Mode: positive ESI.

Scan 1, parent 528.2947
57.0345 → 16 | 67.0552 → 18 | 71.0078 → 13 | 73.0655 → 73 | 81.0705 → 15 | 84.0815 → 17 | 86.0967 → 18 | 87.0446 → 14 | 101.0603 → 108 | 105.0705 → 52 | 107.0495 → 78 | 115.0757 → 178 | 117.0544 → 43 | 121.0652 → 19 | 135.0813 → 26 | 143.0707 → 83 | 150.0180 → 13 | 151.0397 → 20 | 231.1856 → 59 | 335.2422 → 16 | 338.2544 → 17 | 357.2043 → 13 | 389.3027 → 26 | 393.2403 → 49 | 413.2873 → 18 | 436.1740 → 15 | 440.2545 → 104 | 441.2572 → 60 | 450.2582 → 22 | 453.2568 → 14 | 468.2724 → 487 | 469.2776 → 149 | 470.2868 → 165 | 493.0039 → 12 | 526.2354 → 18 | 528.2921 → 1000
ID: Likely formula C28H43NO7 ([M+Na]+, ion C28H43NNaO7+). Confidence 0.78. tR 463 s.
Assigned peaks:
  m/z 73.0655 C4H9O+
  m/z 101.0603 C5H9O2+
  m/z 105.0705 C8H9+
  m/z 107.0495 C7H7O+
  m/z 115.0757 C6H11O2+
  m/z 117.0544 C5H9O3+
  m/z 135.0813 C9H11O+
  m/z 151.0397 C8H7O3+
  m/z 393.2403 C24H34NaO3+
  m/z 468.2724 C26H39NNaO5+ (C2H4O2 lost)
  m/z 470.2868 C26H41NNaO5+ (C2H2O2 lost)
  m/z 528.2921 C28H43NNaO7+ (precursor)

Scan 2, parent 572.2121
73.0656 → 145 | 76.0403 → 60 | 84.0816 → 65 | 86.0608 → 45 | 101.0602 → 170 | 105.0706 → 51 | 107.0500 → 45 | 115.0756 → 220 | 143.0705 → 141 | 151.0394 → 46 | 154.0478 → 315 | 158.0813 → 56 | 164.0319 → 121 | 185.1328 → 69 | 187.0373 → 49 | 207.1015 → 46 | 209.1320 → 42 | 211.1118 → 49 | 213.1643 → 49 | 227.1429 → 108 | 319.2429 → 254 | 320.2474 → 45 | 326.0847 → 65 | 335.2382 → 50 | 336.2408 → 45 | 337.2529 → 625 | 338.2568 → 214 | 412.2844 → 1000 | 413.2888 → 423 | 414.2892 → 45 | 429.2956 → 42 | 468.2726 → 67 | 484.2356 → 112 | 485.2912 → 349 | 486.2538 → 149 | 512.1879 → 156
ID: By mass alone: 105.0706 C8H9+, 84.0816 C5H10N+, 76.0403 C2H6NO2+, 73.0656 C4H9O+. No confident formula. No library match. tR 464 s.

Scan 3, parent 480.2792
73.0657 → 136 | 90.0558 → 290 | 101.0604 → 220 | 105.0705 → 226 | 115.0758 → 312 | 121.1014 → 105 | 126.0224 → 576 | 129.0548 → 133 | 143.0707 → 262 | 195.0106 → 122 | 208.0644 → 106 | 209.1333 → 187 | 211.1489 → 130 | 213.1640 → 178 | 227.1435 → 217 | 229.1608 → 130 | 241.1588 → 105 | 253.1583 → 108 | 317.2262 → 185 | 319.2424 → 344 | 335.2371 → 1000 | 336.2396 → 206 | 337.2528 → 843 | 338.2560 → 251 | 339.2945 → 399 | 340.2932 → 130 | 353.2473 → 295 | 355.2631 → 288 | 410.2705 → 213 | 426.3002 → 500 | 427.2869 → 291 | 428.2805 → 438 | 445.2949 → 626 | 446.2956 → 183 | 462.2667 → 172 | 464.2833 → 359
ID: By mass alone: 121.1014 C9H13+, 105.0705 C8H9+, 90.0558 C3H8NO2+, 73.0657 C4H9O+. No confident formula. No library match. tR 465 s.

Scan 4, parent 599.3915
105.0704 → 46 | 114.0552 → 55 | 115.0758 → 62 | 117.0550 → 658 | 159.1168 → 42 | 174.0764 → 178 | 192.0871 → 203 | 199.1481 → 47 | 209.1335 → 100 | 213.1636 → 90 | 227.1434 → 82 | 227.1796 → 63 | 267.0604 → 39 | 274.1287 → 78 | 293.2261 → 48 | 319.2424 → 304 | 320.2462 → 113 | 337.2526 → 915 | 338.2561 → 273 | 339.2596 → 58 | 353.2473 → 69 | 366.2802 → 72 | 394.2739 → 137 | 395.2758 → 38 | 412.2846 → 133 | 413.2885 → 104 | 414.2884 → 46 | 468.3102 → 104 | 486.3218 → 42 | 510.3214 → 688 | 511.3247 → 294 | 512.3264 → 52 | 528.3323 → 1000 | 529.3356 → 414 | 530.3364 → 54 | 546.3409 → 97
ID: By mass alone: 117.0550 C5H9O3+, 114.0552 C5H8NO2+. No confident formula. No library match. tR 466 s.

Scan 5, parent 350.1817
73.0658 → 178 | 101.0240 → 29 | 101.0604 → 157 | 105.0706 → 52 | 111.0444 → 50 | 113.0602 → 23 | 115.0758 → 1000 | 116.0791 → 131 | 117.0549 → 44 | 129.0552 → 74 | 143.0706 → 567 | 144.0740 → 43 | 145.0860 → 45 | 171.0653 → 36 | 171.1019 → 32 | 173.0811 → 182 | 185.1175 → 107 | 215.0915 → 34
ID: Likely formula C15H24O8 ([M+NH4]+, ion C15H28NO8+). Confidence 0.87. tR 470 s.
Assigned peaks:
  m/z 73.0658 C4H9O+
  m/z 101.0604 C5H9O2+
  m/z 105.0706 C8H9+
  m/z 111.0444 C6H7O2+
  m/z 115.0758 C6H11O2+
  m/z 117.0549 C5H9O3+
  m/z 129.0552 C6H9O3+
  m/z 145.0860 C7H13O3+
  m/z 173.0811 C8H13O4+
  m/z 185.1175 C10H17O3+

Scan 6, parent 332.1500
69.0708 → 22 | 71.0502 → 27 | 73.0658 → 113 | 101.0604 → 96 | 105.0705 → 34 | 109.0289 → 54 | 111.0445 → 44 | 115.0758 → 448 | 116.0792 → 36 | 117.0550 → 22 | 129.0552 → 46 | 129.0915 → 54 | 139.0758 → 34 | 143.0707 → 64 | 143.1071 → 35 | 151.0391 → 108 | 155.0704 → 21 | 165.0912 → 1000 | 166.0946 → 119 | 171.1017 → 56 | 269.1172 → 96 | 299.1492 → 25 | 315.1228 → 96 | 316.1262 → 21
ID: Likely formula C18H18O5 ([M+NH4]+, ion C18H22NO5+). Confidence 0.79. tR 472 s.
Assigned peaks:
  m/z 73.0658 C4H9O+
  m/z 101.0604 C5H9O2+
  m/z 109.0289 C6H5O2+
  m/z 111.0445 C6H7O2+
  m/z 115.0758 C6H11O2+
  m/z 129.0552 C6H9O3+
  m/z 129.0915 C7H13O2+
  m/z 151.0391 C8H7O3+
  m/z 165.0912 C10H13O2+
  m/z 171.1017 C9H15O3+
  m/z 269.1172 C17H17O3+ (CH5NO2 lost)
  m/z 315.1228 C18H19O5+ (NH3 lost)

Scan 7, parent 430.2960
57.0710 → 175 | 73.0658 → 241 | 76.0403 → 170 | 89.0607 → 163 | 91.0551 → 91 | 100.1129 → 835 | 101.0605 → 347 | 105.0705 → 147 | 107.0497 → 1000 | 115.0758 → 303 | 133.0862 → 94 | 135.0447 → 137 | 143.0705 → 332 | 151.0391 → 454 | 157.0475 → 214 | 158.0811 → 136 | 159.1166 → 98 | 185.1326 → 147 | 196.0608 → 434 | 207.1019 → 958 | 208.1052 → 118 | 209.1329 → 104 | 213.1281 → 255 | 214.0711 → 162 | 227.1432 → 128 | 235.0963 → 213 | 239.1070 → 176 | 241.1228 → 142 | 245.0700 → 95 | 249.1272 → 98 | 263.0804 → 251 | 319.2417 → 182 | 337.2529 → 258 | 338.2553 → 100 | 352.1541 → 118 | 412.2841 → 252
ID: Ion formula probably C26H40NO4+. Confidence 0.89. tR 472 s.
Assigned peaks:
  m/z 57.0710 C4H9+
  m/z 73.0658 C4H9O+
  m/z 76.0403 C2H6NO2+
  m/z 91.0551 C7H7+
  m/z 100.1129 C6H14N+
  m/z 101.0605 C5H9O2+
  m/z 105.0705 C8H9+
  m/z 107.0497 C7H7O+
  m/z 115.0758 C6H11O2+
  m/z 135.0447 C8H7O2+
  m/z 151.0391 C8H7O3+
  m/z 158.0811 C7H12NO3+
  m/z 159.1166 C12H15+
  m/z 185.1326 C14H17+
  m/z 196.0608 C9H10NO4+
  m/z 207.1019 C12H15O3+
  m/z 209.1329 C16H17+
  m/z 213.1281 C15H17O+
  m/z 227.1432 C16H19O+
  m/z 235.0963 C13H15O4+
  m/z 241.1228 C16H17O2+
  m/z 319.2417 C24H31+
  m/z 337.2529 C24H33O+ (C2H7NO3 lost)
  m/z 412.2841 C26H38NO3+ (H2O lost)

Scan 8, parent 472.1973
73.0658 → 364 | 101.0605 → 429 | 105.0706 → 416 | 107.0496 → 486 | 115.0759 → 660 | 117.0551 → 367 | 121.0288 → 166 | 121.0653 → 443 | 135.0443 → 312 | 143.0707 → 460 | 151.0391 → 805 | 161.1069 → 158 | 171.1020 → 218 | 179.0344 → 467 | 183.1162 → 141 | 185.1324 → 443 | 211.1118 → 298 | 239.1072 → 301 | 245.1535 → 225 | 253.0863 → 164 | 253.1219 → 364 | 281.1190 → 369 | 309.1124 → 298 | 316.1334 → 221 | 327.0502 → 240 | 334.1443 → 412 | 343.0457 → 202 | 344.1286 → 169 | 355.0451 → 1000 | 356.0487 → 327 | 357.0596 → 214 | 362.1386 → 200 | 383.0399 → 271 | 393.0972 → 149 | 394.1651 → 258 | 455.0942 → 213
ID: Ion formula probably C25H30NO8+. This scan alone may not settle the call. Confidence 0.78. tR 473 s.
Assigned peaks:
  m/z 73.0658 C4H9O+
  m/z 101.0605 C5H9O2+
  m/z 105.0706 C8H9+
  m/z 107.0496 C7H7O+
  m/z 115.0759 C6H11O2+
  m/z 117.0551 C5H9O3+
  m/z 121.0288 C7H5O2+
  m/z 121.0653 C8H9O+
  m/z 135.0443 C8H7O2+
  m/z 151.0391 C8H7O3+
  m/z 171.1020 C9H15O3+
  m/z 179.0344 C9H7O4+
  m/z 185.1324 C14H17+
  m/z 211.1118 C15H15O+
  m/z 239.1072 C16H15O2+
  m/z 245.1535 C16H21O2+
  m/z 253.0863 C16H13O3+
  m/z 253.1219 C17H17O2+
  m/z 281.1190 C18H17O3+
  m/z 309.1124 C19H17O4+
  m/z 316.1334 C18H20O5+•
  m/z 327.0502 C17H11O7+
  m/z 334.1443 C21H20NO3+
  m/z 343.0457 C17H11O8+
  m/z 344.1286 C22H18NO3+
  m/z 357.0596 C18H13O8+
  m/z 362.1386 C22H20NO4+
  m/z 394.1651 C23H24NO5+ (C2H6O3 lost)

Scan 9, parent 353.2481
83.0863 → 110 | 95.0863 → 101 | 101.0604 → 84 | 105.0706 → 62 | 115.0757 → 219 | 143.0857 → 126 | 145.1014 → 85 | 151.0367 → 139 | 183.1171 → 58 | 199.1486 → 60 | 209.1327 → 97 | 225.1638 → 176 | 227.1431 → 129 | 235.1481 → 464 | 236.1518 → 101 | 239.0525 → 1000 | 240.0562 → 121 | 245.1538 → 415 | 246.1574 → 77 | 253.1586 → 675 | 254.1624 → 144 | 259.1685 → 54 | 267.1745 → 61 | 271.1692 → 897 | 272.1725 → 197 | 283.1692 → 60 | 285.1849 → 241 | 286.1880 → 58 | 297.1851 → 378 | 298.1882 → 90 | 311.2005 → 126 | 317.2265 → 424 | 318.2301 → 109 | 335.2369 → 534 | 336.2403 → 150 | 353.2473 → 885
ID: Composition C24H33O2+; not identified further. This scan alone may not settle the call. Confidence 0.95. tR 474 s.
Assigned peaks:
  m/z 83.0863 C6H11+
  m/z 95.0863 C7H11+
  m/z 101.0604 C5H9O2+
  m/z 105.0706 C8H9+
  m/z 115.0757 C6H11O2+
  m/z 143.0857 C11H11+
  m/z 145.1014 C11H13+
  m/z 183.1171 C14H15+
  m/z 199.1486 C15H19+
  m/z 209.1327 C16H17+
  m/z 225.1638 C17H21+
  m/z 227.1431 C16H19O+
  m/z 235.1481 C18H19+
  m/z 245.1538 C16H21O2+
  m/z 253.1586 C18H21O+
  m/z 267.1745 C19H23O+ (C5H10O lost)
  m/z 271.1692 C18H23O2+ (C6H10 lost)
  m/z 283.1692 C19H23O2+ (C5H10 lost)
  m/z 285.1849 C19H25O2+ (C5H8 lost)
  m/z 297.1851 C20H25O2+ (C4H8 lost)
  m/z 311.2005 C21H27O2+ (C3H6 lost)
  m/z 317.2265 C24H29+ (2 H2O lost)
  m/z 335.2369 C24H31O+ (H2O lost)
  m/z 353.2473 C24H33O2+ (precursor)

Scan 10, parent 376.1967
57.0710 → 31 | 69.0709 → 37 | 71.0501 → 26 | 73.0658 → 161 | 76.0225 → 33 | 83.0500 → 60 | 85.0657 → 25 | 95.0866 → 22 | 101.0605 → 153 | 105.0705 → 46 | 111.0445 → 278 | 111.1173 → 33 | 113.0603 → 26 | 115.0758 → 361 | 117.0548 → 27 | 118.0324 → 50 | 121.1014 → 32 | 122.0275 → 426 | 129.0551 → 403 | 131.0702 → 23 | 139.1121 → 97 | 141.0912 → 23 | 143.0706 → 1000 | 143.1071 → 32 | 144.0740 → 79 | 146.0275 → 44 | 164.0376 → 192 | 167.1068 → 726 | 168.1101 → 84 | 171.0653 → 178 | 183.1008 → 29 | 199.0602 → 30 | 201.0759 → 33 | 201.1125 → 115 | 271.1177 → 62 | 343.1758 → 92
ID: Ion formula probably C17H30NO8+. Confidence 0.64. tR 476 s.
Assigned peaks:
  m/z 73.0658 C4H9O+
  m/z 83.0500 C5H7O+
  m/z 101.0605 C5H9O2+
  m/z 105.0705 C8H9+
  m/z 111.0445 C6H7O2+
  m/z 115.0758 C6H11O2+
  m/z 129.0551 C6H9O3+
  m/z 139.1121 C9H15O+
  m/z 167.1068 C10H15O2+
  m/z 171.0653 C8H11O4+
  m/z 201.1125 C10H17O4+
  m/z 271.1177 C13H19O6+

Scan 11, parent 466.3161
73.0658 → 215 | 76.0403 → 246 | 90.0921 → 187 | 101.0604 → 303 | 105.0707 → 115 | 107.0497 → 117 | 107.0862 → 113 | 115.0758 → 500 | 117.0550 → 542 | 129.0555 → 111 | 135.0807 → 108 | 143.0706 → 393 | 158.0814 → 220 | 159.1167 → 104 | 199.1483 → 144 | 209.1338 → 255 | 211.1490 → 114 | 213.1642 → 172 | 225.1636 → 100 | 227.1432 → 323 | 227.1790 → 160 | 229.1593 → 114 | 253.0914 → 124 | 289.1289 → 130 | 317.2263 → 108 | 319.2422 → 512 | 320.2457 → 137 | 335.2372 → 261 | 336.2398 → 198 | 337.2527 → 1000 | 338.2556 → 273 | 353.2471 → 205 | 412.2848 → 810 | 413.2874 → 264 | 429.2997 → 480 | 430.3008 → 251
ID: Likely glycocholic acid, CC(CCC(=O)NCC(=O)O)C1CCC2C3C(O)CC4CC(O)CCC4(C)C3CC(O)C12C (C26H43NO6, [M+H]+). Confidence 0.77. tR 476 s.
Candidates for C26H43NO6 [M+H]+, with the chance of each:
  glycocholic acid, CC(CCC(=O)NCC(=O)O)C1CCC2C3C(O)CC4CC(O)CCC4(C)C3CC(O)C12C 0.77
  CC(CCC(=O)NCC(=O)O)C1CCC2C3(O)CCC4CC(O)CCC4(C)C3CC(O)C12C 0.08
  something else 0.15
Assigned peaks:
  m/z 73.0658 C4H9O+
  m/z 76.0403 C2H6NO2+
  m/z 90.0921 C4H12NO+
  m/z 101.0604 C5H9O2+
  m/z 105.0707 C8H9+
  m/z 107.0497 C7H7O+
  m/z 107.0862 C8H11+
  m/z 115.0758 C6H11O2+
  m/z 117.0550 C5H9O3+
  m/z 129.0555 C6H9O3+
  m/z 135.0807 C9H11O+
  m/z 158.0814 C7H12NO3+
  m/z 159.1167 C12H15+
  m/z 199.1483 C15H19+
  m/z 209.1338 C16H17+
  m/z 211.1490 C16H19+
  m/z 213.1642 C16H21+
  m/z 225.1636 C17H21+
  m/z 227.1432 C16H19O+
  m/z 227.1790 C17H23+
  m/z 229.1593 C16H21O+
  m/z 317.2263 C24H29+
  m/z 319.2422 C24H31+
  m/z 335.2372 C24H31O+
  m/z 336.2398 C16H34NO6+
  m/z 337.2527 C24H33O+
  m/z 353.2471 C24H33O2+
  m/z 412.2848 C26H38NO3+ (3 H2O lost)

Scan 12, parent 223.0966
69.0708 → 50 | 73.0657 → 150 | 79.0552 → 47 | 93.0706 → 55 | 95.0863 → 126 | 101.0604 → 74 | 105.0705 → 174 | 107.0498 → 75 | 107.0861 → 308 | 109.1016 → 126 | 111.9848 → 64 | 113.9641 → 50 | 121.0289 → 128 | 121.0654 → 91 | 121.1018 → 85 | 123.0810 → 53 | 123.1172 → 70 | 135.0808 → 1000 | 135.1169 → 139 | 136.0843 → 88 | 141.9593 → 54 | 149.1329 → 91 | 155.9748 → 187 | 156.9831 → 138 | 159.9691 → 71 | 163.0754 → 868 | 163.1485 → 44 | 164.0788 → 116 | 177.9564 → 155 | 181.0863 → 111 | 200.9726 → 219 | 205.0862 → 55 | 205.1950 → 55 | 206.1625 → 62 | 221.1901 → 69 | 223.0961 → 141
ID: Likely formula C12H14O4 ([M+H]+, ion C12H15O4+). Confidence 0.86. tR 476 s.
Assigned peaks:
  m/z 69.0708 C5H9+
  m/z 73.0657 C4H9O+
  m/z 79.0552 C6H7+
  m/z 93.0706 C7H9+
  m/z 95.0863 C7H11+
  m/z 101.0604 C5H9O2+
  m/z 105.0705 C8H9+
  m/z 107.0498 C7H7O+
  m/z 107.0861 C8H11+
  m/z 109.1016 C8H13+
  m/z 121.0289 C7H5O2+
  m/z 121.0654 C8H9O+
  m/z 121.1018 C9H13+
  m/z 123.0810 C8H11O+
  m/z 123.1172 C9H15+ (C3O4 lost)
  m/z 135.0808 C9H11O+ (C3H4O3 lost)
  m/z 135.1169 C10H15+ (C2O4 lost)
  m/z 163.0754 C10H11O2+ (C2H4O2 lost)
  m/z 181.0863 C10H13O3+ (C2H2O lost)
  m/z 205.0862 C12H13O3+ (H2O lost)
  m/z 223.0961 C12H15O4+ (precursor)

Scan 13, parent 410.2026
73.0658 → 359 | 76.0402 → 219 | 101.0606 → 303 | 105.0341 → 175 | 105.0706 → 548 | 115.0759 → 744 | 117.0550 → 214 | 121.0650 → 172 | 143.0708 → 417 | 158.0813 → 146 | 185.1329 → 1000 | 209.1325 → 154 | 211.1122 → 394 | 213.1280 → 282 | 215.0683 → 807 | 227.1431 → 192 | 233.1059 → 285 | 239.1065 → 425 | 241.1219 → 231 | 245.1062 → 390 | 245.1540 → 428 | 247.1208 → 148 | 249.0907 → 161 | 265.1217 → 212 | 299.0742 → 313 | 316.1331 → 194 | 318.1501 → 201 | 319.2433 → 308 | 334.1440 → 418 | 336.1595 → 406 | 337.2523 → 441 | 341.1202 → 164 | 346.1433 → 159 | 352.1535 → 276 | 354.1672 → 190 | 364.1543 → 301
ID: By mass alone: 117.0550 C5H9O3+, 105.0706 C8H9+, 101.0606 C5H9O2+, 76.0402 C2H6NO2+, 73.0658 C4H9O+. No confident formula. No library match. tR 478 s.

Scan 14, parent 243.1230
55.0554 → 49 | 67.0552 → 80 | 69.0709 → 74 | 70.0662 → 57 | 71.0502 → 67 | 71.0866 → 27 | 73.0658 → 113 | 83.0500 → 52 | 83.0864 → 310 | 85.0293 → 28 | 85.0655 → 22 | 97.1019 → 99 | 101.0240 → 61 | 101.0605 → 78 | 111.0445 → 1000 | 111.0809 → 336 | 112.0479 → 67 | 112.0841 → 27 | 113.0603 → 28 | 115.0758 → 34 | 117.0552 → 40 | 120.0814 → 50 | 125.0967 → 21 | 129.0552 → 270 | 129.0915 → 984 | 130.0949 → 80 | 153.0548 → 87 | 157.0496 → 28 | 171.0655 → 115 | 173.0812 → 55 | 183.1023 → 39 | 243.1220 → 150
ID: Likely formula C12H18O5 ([M+H]+, ion C12H19O5+). Confidence 0.70. tR 479 s.
Assigned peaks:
  m/z 55.0554 C4H7+
  m/z 67.0552 C5H7+
  m/z 69.0709 C5H9+
  m/z 71.0502 C4H7O+
  m/z 73.0658 C4H9O+
  m/z 83.0500 C5H7O+
  m/z 83.0864 C6H11+
  m/z 97.1019 C7H13+
  m/z 101.0240 C4H5O3+
  m/z 101.0605 C5H9O2+
  m/z 111.0445 C6H7O2+
  m/z 111.0809 C7H11O+
  m/z 129.0552 C6H9O3+
  m/z 129.0915 C7H13O2+
  m/z 153.0548 C8H9O3+ (C4H10O2 lost)
  m/z 171.0655 C8H11O4+ (C4H8O lost)
  m/z 173.0812 C8H13O4+ (C4H6O lost)
  m/z 243.1220 C12H19O5+ (precursor)

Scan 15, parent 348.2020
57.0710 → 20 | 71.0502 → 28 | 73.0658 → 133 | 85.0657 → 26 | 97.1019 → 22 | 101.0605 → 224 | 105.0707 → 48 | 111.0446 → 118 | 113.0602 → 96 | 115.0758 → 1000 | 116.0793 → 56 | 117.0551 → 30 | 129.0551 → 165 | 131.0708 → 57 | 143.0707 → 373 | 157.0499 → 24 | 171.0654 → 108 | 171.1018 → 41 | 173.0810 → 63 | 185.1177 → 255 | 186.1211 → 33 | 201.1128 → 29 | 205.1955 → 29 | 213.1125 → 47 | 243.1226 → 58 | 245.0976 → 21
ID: Likely formula C16H26O7 ([M+NH4]+, ion C16H30NO7+). Confidence 0.81. tR 480 s.
Assigned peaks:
  m/z 73.0658 C4H9O+
  m/z 101.0605 C5H9O2+
  m/z 105.0707 C8H9+
  m/z 111.0446 C6H7O2+
  m/z 113.0602 C6H9O2+
  m/z 115.0758 C6H11O2+
  m/z 129.0551 C6H9O3+
  m/z 131.0708 C6H11O3+
  m/z 171.0654 C8H11O4+
  m/z 171.1018 C9H15O3+
  m/z 173.0810 C8H13O4+
  m/z 185.1177 C10H17O3+
  m/z 213.1125 C11H17O4+
  m/z 243.1226 C12H19O5+

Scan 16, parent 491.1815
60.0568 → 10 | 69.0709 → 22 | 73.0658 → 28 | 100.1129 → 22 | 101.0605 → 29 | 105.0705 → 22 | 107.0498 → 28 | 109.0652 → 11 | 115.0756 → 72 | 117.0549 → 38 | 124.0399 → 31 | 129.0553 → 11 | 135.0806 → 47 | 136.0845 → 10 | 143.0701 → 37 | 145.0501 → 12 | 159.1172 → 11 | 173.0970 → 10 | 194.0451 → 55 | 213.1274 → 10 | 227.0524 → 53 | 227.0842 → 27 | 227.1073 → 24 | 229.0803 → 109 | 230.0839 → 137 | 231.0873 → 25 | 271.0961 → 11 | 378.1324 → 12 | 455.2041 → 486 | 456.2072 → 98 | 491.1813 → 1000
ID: By mass alone: 117.0549 C5H9O3+, 101.0605 C5H9O2+, 73.0658 C4H9O+. No confident formula. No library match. tR 482 s.

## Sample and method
Sample origin: Fusarium fujikuroi
Acquired on: Q Exactive
Study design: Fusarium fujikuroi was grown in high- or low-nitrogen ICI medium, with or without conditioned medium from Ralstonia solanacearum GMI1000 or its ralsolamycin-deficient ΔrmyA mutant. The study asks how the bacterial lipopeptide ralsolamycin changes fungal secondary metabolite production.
Medium: high-nitrogen ICI medium (60 mM NH4NO3)
Treatment: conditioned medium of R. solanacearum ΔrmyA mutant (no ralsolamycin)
Material: culture extract
Title: Fusarium
